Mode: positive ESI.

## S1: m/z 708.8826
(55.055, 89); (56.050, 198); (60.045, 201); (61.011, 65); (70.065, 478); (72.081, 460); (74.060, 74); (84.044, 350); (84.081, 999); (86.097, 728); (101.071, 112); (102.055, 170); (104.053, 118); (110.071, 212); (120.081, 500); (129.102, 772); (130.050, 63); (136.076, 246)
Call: Fragments with one fitting formula: 129.102 C6H13N2O+, 120.081 C8H10N+, 86.097 C5H12N+, 84.081 C5H10N+, 70.065 C4H8N+. Often a marker: 120.081 (phenylalanine immonium), 86.097 (leucine or isoleucine immonium), 84.081 (lysine or pipecolate immonium); isomers are possible. No confident formula. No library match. RT = 3.9 min

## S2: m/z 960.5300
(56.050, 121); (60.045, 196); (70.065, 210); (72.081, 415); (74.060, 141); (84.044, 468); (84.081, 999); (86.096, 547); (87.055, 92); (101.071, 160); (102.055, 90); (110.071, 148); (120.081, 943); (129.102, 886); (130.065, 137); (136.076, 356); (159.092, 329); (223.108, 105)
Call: Fragments with one fitting formula: 129.102 C6H13N2O+, 120.081 C8H10N+, 86.096 C5H12N+, 84.081 C5H10N+, 84.044 C4H6NO+. Often a marker: 120.081 (phenylalanine immonium), 86.096 (leucine or isoleucine immonium), 84.081 (lysine or pipecolate immonium); isomers are possible. No confident formula. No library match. RT = 4.0 min

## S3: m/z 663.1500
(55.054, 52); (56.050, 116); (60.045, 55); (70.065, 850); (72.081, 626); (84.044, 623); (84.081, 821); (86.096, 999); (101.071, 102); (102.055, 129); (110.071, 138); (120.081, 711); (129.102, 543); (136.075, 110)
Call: Fragments with one fitting formula: 120.081 C8H10N+, 86.096 C5H12N+, 84.081 C5H10N+, 72.081 C4H10N+, 70.065 C4H8N+. Often a marker: 120.081 (phenylalanine immonium), 86.096 (leucine or isoleucine immonium), 84.081 (lysine or pipecolate immonium); isomers are possible. No confident formula. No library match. RT = 4.3 min

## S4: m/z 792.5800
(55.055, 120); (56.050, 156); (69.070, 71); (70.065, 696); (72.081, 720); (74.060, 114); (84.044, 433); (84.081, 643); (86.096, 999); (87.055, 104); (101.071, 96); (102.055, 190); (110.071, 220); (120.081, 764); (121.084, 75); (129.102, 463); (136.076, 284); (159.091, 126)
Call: Fragments with one fitting formula: 120.081 C8H10N+, 86.096 C5H12N+, 84.081 C5H10N+, 72.081 C4H10N+, 70.065 C4H8N+. Often a marker: 120.081 (phenylalanine immonium), 86.096 (leucine or isoleucine immonium), 84.081 (lysine or pipecolate immonium); isomers are possible. No confident formula. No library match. RT = 4.5 min

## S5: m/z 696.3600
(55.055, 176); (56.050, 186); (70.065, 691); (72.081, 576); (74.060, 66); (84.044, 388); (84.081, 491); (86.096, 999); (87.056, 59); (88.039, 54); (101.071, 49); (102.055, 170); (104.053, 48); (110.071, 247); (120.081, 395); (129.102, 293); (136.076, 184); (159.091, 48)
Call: Fragments with one fitting formula: 120.081 C8H10N+, 86.096 C5H12N+, 84.081 C5H10N+, 72.081 C4H10N+, 70.065 C4H8N+. Often a marker: 120.081 (phenylalanine immonium), 86.096 (leucine or isoleucine immonium), 84.081 (lysine or pipecolate immonium); isomers are possible. No confident formula. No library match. RT = 5.0 min

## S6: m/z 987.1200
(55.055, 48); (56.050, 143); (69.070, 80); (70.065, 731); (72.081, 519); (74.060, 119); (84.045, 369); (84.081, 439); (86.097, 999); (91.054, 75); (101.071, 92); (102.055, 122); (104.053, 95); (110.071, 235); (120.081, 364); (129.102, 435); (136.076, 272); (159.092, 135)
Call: Fragments with one fitting formula: 129.102 C6H13N2O+, 86.097 C5H12N+, 84.081 C5H10N+, 72.081 C4H10N+, 70.065 C4H8N+. Often a marker: 86.097 (leucine or isoleucine immonium), 84.081 (lysine or pipecolate immonium), 70.065 (proline immonium); isomers are possible. No confident formula. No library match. RT = 5.1 min

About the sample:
Organism: Mus musculus
MS platform: Q Exactive
Study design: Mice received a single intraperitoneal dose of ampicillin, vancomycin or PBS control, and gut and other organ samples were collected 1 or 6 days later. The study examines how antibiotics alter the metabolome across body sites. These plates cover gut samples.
Sample metadata: method: reverse phase C18, positive ESI, Q Exactive; extract: methanol-water (1:1); material: ileum
Data set: ABX 3D Mouse Plates 1-16
